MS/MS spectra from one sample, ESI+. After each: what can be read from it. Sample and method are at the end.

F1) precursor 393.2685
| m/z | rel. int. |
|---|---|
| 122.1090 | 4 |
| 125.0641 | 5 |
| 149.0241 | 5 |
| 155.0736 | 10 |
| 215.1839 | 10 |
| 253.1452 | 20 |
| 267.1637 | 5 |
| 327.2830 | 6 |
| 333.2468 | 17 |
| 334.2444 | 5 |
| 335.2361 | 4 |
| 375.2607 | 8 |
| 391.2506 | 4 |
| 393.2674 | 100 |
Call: Mass differences fit C2H4O2 to 333.2468. Formula: undetermined. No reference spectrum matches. Retention 443 s.

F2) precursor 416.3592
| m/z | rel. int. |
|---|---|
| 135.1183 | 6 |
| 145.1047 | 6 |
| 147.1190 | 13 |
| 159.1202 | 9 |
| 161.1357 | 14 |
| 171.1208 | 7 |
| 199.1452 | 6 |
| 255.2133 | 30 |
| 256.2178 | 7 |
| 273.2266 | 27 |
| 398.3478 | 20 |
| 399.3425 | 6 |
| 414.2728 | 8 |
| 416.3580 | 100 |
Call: Mass differences fit H2O to 398.3478. Formula: undetermined. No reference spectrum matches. Retention 455 s.

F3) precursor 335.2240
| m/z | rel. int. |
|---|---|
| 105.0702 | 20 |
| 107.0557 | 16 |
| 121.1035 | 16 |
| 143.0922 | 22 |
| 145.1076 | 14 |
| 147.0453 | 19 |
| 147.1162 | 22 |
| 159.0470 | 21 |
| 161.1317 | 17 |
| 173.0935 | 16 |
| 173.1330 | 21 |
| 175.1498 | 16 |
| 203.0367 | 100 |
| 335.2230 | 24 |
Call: Fragments with one fitting formula: 173.1330 C13H17+, 147.1162 C11H15+, 105.0702 C8H9+. Formula: undetermined. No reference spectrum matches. Retention 493 s.

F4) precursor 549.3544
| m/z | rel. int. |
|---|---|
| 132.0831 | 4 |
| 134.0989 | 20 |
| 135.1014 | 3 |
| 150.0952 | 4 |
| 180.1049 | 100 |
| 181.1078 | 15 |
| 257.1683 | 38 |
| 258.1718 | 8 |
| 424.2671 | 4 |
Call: Ranked ion formulas (unconfirmed): C27H53N2O7S+ 0.12. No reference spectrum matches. Retention 440 s.

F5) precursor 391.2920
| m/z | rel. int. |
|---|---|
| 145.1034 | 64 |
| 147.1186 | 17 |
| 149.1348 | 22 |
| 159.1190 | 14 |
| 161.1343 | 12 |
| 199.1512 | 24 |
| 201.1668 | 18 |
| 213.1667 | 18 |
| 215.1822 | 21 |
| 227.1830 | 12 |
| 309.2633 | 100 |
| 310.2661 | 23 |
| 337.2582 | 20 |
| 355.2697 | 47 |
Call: Mass differences fit 2 H2O to 355.2697, 3 H2O to 337.2582. Formula: undetermined. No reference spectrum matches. Retention 472 s.

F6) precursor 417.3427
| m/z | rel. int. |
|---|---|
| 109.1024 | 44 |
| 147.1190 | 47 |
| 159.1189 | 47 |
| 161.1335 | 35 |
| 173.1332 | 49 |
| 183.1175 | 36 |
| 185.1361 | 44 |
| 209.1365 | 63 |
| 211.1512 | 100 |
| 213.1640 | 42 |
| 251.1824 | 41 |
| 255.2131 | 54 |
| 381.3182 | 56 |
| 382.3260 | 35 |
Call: Formula: undetermined. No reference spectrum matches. Retention 462 s.

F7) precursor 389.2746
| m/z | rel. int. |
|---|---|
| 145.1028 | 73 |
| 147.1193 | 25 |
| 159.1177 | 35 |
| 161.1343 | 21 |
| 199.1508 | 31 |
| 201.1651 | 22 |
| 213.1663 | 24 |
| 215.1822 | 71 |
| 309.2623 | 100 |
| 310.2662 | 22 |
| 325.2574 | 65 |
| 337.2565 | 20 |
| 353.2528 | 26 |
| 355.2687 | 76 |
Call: Mass differences fit 2 H2O to 353.2528, CH2O2 + H2O to 325.2574. Formula: undetermined. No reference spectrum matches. Retention 471 s.

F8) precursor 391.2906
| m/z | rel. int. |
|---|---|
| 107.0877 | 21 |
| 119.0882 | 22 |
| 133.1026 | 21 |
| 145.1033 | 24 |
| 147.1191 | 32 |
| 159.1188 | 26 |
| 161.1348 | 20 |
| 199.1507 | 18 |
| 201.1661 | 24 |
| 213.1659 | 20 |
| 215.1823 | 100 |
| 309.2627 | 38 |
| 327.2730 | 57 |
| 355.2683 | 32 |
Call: Mass differences fit 2 H2O to 355.2683, CH2O2 + H2O to 327.2730. Formula: undetermined. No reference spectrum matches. Retention 447 s.

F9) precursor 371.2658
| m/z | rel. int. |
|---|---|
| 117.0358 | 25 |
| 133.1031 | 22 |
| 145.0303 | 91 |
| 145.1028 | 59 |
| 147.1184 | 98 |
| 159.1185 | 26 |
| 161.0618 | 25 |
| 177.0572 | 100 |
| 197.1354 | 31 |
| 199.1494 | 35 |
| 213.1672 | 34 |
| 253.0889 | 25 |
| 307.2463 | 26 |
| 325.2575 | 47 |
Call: Formula: undetermined. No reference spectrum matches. Retention 481 s.

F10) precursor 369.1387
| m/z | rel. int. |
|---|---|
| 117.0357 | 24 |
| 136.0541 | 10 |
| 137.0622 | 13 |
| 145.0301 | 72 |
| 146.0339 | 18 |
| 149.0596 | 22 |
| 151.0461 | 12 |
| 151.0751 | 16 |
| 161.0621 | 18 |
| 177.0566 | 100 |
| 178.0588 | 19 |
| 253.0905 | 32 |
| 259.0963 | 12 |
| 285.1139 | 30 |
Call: Formula: undetermined. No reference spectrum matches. Retention 490 s.

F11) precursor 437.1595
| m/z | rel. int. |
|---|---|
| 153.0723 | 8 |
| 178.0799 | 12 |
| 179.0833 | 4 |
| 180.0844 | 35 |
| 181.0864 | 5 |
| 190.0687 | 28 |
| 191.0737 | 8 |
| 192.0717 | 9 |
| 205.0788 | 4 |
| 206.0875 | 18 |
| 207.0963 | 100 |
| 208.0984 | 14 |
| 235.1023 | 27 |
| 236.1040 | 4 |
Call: Ranked ion formulas (unconfirmed): C17H29N2O9S+ 0.10. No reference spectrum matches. Retention 426 s.

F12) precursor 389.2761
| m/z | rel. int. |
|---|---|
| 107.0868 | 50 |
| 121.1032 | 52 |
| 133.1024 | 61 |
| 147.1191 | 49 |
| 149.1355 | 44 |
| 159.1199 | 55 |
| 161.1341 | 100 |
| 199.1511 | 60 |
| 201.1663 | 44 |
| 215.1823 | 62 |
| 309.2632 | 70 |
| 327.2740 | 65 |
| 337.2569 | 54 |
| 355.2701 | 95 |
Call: Formula: undetermined. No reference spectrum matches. Retention 457 s.

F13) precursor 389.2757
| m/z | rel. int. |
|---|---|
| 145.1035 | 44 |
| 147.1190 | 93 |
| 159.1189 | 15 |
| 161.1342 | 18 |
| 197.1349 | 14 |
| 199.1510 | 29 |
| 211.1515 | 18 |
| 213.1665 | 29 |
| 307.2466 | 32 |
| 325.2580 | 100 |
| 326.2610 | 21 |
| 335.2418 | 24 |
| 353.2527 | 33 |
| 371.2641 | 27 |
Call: Mass differences fit H2O to 371.2641, 2 H2O to 353.2527, 3 H2O to 335.2418, CH2O2 + H2O to 325.2580. Formula: undetermined. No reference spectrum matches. Retention 480 s.

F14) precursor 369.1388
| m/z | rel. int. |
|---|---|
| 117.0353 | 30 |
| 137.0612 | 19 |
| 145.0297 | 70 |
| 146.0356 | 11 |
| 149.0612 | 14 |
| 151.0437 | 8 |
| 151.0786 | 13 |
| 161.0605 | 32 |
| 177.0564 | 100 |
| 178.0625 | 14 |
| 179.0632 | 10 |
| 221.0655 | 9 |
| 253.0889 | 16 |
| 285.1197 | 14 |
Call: Formula: undetermined. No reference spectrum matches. Retention 491 s.

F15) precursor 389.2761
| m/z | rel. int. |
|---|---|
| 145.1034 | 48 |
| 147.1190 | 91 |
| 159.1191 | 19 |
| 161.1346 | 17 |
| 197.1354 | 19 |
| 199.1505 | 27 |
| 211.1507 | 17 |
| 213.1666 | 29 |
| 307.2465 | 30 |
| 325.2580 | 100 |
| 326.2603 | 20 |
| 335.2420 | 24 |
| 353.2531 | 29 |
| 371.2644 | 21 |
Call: Mass differences fit H2O to 371.2644, 2 H2O to 353.2531, 3 H2O to 335.2420, CH2O2 + H2O to 325.2580. Formula: undetermined. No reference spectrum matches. Retention 482 s.

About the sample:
Listed for the study as a whole: Homo sapiens, Rattus norvegicus
Acquired on: maXis
Preparation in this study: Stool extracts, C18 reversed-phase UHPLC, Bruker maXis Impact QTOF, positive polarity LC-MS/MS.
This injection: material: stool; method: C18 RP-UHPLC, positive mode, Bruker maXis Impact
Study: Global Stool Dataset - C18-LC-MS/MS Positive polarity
Tags: Stool
MassIVE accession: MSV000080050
